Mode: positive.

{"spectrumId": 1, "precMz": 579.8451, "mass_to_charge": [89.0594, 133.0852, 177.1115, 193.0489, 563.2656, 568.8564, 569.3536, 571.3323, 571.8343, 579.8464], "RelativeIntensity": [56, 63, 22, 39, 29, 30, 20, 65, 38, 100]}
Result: Low-mass fragments fit 89.0594 C4H9O2+. Often a marker: 89.0594 (polyethylene glycol unit); isomers are possible. Elutes at 212 s.

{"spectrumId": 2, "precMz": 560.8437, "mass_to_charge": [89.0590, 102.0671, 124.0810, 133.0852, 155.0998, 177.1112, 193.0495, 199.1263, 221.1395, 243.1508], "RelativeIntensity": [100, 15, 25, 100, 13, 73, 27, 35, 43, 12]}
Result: Low-mass fragments fit 89.0590 C4H9O2+. Often a marker: 89.0590 (polyethylene glycol unit); isomers are possible. Elutes at 213 s.

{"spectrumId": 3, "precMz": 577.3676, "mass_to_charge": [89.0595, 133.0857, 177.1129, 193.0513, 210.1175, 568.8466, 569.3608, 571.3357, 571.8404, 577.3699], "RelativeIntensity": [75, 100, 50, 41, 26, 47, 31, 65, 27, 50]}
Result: Low-mass fragments fit 133.0857 C6H13O3+, 89.0595 C4H9O2+. Often a marker: 133.0857 (polyethylene glycol unit), 89.0595 (polyethylene glycol unit); isomers are possible. Elutes at 213 s.

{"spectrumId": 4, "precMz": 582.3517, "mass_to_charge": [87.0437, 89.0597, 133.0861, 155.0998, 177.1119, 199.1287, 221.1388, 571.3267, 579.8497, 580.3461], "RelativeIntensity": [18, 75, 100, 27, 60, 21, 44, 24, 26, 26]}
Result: Low-mass fragments fit 133.0861 C6H13O3+, 89.0597 C4H9O2+, 87.0437 C4H7O2+. Often a marker: 133.0861 (polyethylene glycol unit), 89.0597 (polyethylene glycol unit); isomers are possible. Elutes at 214 s.

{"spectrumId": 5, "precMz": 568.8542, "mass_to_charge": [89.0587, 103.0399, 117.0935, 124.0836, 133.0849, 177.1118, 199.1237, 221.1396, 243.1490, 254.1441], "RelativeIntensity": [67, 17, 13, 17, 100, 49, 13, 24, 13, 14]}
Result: Low-mass fragments fit 89.0587 C4H9O2+. Often a marker: 89.0587 (polyethylene glycol unit); isomers are possible. Elutes at 214 s.

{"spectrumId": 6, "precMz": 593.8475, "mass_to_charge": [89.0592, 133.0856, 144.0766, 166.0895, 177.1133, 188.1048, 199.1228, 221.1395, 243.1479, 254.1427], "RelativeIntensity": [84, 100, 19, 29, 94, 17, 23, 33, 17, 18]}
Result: Low-mass fragments fit 89.0592 C4H9O2+. Often a marker: 89.0592 (polyethylene glycol unit); isomers are possible. Elutes at 215 s.

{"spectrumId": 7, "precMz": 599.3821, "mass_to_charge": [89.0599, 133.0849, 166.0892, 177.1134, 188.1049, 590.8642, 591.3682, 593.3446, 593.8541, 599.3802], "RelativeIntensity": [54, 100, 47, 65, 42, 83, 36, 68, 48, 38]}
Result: Low-mass fragments fit 89.0599 C4H9O2+. Often a marker: 89.0599 (polyethylene glycol unit); isomers are possible. Elutes at 215 s.

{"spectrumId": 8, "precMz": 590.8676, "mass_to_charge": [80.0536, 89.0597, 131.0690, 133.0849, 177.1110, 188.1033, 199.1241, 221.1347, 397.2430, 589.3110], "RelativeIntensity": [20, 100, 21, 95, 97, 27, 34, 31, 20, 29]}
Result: Low-mass fragments fit 89.0597 C4H9O2+. Often a marker: 89.0597 (polyethylene glycol unit); isomers are possible. Elutes at 216 s.

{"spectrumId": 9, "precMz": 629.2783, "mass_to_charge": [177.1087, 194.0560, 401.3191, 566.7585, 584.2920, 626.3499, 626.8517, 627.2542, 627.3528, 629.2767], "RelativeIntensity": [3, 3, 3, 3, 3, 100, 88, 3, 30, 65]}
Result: Ion formula C28H46NaO14+; adduct and structure open. This ion alone may not settle the call. Some main peaks are unassigned, so the spectrum may be mixed. Elutes at 216 s.

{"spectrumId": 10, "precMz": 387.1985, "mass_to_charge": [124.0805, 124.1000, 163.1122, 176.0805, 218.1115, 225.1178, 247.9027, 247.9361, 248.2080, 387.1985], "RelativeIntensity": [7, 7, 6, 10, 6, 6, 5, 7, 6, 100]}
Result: Ion formula probably C17H32NaO8+. This ion alone may not settle the call. Elutes at 216 s.

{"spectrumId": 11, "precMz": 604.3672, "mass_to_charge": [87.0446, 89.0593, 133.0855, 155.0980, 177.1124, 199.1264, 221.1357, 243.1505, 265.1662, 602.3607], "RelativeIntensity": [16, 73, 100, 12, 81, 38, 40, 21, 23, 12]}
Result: Ion formula probably C30H54NO11+. A better scan would help confirm this. Elutes at 217 s.
Fragment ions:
87.0446 C4H7O2+
89.0593 C4H9O2+
133.0855 C6H13O3+
177.1124 C8H17O4+
265.1662 C15H23NO3+•

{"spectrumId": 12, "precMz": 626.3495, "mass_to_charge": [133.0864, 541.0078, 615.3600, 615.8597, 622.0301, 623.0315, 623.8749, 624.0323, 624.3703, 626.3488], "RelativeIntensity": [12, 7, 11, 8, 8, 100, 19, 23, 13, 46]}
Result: Ion formula probably C30H53NNaO11+. This ion alone may not settle the call. Some main peaks are unassigned, so the spectrum may be mixed. Elutes at 217 s.

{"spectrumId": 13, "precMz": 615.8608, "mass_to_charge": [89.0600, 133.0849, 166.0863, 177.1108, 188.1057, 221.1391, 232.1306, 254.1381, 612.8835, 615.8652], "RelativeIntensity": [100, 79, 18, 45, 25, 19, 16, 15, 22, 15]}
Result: Low-mass fragments fit 89.0600 C4H9O2+. Often a marker: 89.0600 (polyethylene glycol unit); isomers are possible. Elutes at 217 s.

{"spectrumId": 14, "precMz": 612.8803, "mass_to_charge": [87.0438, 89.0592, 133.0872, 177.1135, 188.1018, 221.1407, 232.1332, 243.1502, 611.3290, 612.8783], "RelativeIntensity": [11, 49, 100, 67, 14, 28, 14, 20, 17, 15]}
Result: Low-mass fragments fit 89.0592 C4H9O2+, 87.0438 C4H7O2+. Often a marker: 89.0592 (polyethylene glycol unit); isomers are possible. Elutes at 218 s.

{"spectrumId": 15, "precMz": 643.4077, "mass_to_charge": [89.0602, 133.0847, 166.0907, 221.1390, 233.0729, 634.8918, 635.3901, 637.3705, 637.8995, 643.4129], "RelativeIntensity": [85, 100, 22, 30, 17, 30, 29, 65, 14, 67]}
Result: Low-mass fragments fit 89.0602 C4H9O2+. Often a marker: 89.0602 (polyethylene glycol unit); isomers are possible. Elutes at 219 s.

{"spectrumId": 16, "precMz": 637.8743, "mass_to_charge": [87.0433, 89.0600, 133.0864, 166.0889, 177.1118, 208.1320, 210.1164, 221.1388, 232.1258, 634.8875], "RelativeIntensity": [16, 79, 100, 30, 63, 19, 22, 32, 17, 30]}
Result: Low-mass fragments fit 133.0864 C6H13O3+, 89.0600 C4H9O2+, 87.0433 C4H7O2+. Often a marker: 133.0864 (polyethylene glycol unit), 89.0600 (polyethylene glycol unit); isomers are possible. Elutes at 219 s.

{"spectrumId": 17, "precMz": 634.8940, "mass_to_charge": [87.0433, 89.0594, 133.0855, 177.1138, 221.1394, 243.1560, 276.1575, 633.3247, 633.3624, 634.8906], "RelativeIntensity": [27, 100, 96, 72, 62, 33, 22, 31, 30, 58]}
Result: Low-mass fragments fit 89.0594 C4H9O2+, 87.0433 C4H7O2+. Often a marker: 89.0594 (polyethylene glycol unit); isomers are possible. Elutes at 220 s.

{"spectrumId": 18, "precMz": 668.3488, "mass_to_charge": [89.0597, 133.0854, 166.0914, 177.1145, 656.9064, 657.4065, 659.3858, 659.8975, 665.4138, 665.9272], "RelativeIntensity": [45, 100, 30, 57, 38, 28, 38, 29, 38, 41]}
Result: Ion formula C30H54NO15+; adduct and structure open. A better scan would help confirm this. Elutes at 220 s.

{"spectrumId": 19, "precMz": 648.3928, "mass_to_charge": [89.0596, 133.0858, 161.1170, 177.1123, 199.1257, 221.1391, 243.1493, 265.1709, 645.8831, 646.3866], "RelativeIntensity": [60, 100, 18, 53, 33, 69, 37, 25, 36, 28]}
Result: Ion formula probably C32H58NO12+. A better scan would help confirm this. Elutes at 220 s.
Fragment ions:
89.0596 C4H9O2+
133.0858 C6H13O3+
161.1170 C8H17O3+
177.1123 C8H17O4+
221.1391 C13H19NO2+•

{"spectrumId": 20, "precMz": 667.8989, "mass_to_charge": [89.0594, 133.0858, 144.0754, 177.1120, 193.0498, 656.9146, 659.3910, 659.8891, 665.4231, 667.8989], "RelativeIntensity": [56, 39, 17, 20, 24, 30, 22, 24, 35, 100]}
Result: Low-mass fragments fit 144.0754 C5H10N3O2+, 133.0858 C6H13O3+, 89.0594 C4H9O2+. Often a marker: 133.0858 (polyethylene glycol unit), 89.0594 (polyethylene glycol unit); isomers are possible. Elutes at 220 s.

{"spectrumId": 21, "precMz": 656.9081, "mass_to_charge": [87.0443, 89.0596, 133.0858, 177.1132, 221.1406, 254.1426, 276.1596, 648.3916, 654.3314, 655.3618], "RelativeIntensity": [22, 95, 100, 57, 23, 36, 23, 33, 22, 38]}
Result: Low-mass fragments fit 133.0858 C6H13O3+, 89.0596 C4H9O2+, 87.0443 C4H7O2+. Often a marker: 133.0858 (polyethylene glycol unit), 89.0596 (polyethylene glycol unit); isomers are possible. Elutes at 220 s.

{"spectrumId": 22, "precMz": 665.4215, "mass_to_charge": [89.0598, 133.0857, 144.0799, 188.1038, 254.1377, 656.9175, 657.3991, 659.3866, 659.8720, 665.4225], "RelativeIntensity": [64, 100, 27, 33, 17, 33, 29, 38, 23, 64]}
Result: Ion formula probably C32H66KO11+. A better scan would help confirm this. Elutes at 221 s.

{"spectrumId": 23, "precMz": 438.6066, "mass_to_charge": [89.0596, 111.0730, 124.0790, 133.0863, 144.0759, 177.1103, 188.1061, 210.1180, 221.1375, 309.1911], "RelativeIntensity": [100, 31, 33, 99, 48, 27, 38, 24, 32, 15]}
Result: Low-mass fragments fit 144.0759 C5H10N3O2+, 133.0863 C6H13O3+, 89.0596 C4H9O2+. Often a marker: 133.0863 (polyethylene glycol unit), 89.0596 (polyethylene glycol unit); isomers are possible. Elutes at 221 s.

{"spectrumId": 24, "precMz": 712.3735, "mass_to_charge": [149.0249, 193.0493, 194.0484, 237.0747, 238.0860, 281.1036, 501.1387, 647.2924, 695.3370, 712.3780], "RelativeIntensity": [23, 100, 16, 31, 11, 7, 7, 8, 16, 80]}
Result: Ion formula probably C32H58NO16+. A better scan would help confirm this. Elutes at 222 s.
Fragment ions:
193.0493 C10H9O4+
237.0747 C12H13O5+
238.0860 C15H12NO2+
712.3780 precursor

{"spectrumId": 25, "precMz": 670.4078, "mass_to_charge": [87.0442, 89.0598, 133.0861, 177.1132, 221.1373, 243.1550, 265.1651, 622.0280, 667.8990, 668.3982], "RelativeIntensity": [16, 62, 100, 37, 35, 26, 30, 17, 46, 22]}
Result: Low-mass fragments fit 133.0861 C6H13O3+, 89.0598 C4H9O2+, 87.0442 C4H7O2+. Often a marker: 133.0861 (polyethylene glycol unit), 89.0598 (polyethylene glycol unit); isomers are possible. Elutes at 222 s.

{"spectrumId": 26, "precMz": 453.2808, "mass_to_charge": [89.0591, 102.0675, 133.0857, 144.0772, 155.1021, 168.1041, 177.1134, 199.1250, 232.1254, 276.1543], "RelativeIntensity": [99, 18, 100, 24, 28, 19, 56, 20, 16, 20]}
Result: Low-mass fragments fit 133.0857 C6H13O3+, 89.0591 C4H9O2+. Often a marker: 133.0857 (polyethylene glycol unit), 89.0591 (polyethylene glycol unit); isomers are possible. Elutes at 222 s.

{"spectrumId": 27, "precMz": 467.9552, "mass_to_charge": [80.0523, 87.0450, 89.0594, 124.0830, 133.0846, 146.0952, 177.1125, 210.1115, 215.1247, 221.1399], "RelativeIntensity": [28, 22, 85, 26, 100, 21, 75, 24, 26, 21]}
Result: Low-mass fragments fit 146.0952 C10H12N+, 89.0594 C4H9O2+. Often a marker: 89.0594 (polyethylene glycol unit); isomers are possible. Elutes at 223 s.

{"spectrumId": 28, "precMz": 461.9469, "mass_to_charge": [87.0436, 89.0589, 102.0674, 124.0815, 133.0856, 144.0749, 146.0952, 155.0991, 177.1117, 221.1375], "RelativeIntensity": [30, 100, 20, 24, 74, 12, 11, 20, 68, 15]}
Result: Low-mass fragments fit 146.0952 C10H12N+, 89.0589 C4H9O2+, 87.0436 C4H7O2+. Often a marker: 89.0589 (polyethylene glycol unit); isomers are possible. Elutes at 223 s.

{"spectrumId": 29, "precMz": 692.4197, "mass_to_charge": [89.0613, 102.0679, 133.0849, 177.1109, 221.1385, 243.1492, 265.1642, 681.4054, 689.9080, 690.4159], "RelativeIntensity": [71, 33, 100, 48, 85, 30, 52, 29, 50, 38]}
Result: Ion formula probably C34H62NO13+. A better scan would help confirm this. Elutes at 223 s.

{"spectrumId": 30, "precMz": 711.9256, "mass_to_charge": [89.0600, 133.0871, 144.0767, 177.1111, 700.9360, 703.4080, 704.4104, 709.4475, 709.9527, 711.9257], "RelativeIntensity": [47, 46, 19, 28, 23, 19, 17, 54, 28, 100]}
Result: Low-mass fragments fit 89.0600 C4H9O2+. Often a marker: 89.0600 (polyethylene glycol unit); isomers are possible. Elutes at 224 s.

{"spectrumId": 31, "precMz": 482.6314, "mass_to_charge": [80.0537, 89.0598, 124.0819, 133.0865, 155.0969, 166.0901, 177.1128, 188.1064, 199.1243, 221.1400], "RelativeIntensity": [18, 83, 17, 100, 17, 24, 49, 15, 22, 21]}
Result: Low-mass fragments fit 133.0865 C6H13O3+, 89.0598 C4H9O2+. Often a marker: 133.0865 (polyethylene glycol unit), 89.0598 (polyethylene glycol unit); isomers are possible. Elutes at 225 s.

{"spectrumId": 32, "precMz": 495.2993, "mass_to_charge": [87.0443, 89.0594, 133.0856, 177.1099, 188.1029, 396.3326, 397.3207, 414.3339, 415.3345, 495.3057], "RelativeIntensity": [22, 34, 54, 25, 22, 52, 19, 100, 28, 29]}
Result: Precursor loses H3PO4 to 397.3207. Low-mass fragments fit 89.0594 C4H9O2+, 87.0443 C4H7O2+. Often a marker: 89.0594 (polyethylene glycol unit); isomers are possible. Elutes at 225 s.

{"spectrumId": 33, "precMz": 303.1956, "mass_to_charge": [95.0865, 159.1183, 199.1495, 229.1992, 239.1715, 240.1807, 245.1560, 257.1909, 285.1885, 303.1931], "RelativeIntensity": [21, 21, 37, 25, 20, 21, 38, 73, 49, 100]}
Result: Ion formula probably C19H27O3+. Elutes at 226 s.

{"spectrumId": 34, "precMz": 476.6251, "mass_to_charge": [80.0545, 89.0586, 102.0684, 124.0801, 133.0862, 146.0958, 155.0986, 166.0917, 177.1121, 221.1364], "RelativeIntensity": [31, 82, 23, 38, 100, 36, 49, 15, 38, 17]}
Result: Low-mass fragments fit 146.0958 C10H12N+, 133.0862 C6H13O3+, 89.0586 C4H9O2+. Often a marker: 133.0862 (polyethylene glycol unit), 89.0586 (polyethylene glycol unit); isomers are possible. Elutes at 226 s.

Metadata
Sample origin: Homo sapiens
Mass spectrometer: maXis impact HD
Study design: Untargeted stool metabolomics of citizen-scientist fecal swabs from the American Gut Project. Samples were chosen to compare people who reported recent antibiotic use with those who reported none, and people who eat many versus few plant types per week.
Material: stool (fecal swab)
Extract: 90% ethanol-water
Method: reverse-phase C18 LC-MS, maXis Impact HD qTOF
Dataset: American Gut Phase 1 - Metabolomics
Tags: human, stool, fecal, metabolome
MassIVE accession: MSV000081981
